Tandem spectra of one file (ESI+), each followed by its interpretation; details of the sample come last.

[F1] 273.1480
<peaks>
m/z 105.0700, rel 484, ann C8H9+
m/z 143.0857, rel 341, ann C11H11+
m/z 157.1014, rel 679, ann C12H13+
m/z 185.1327, rel 471, ann C14H17+
m/z 202.9120, rel 430
m/z 213.1275, rel 976, ann C15H17O+
m/z 220.9223, rel 316
m/z 230.9067, rel 490
m/z 241.1225, rel 428, ann C16H17O2+
m/z 258.9016, rel 999
</peaks>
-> Best ion formula, uncertain: C17H21O3+. Estimated probability 0.80. It comes off at 1669 s.

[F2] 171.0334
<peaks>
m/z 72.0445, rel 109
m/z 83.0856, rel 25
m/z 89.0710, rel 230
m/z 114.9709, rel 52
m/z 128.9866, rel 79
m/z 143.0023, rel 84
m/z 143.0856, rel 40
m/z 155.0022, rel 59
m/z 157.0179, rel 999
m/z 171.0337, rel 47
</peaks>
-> Likely calcium adduct ion: CaC7H10NNa+. Estimated probability 0.72. It comes off at 1668 s.

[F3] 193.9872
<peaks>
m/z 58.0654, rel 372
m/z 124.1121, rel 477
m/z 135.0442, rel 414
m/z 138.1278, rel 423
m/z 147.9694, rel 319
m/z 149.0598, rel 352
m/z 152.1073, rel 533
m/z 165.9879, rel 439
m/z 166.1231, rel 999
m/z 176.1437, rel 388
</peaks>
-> Not annotated. It comes off at 1667 s.

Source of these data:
Instrument: Q Exactive HF
Preparation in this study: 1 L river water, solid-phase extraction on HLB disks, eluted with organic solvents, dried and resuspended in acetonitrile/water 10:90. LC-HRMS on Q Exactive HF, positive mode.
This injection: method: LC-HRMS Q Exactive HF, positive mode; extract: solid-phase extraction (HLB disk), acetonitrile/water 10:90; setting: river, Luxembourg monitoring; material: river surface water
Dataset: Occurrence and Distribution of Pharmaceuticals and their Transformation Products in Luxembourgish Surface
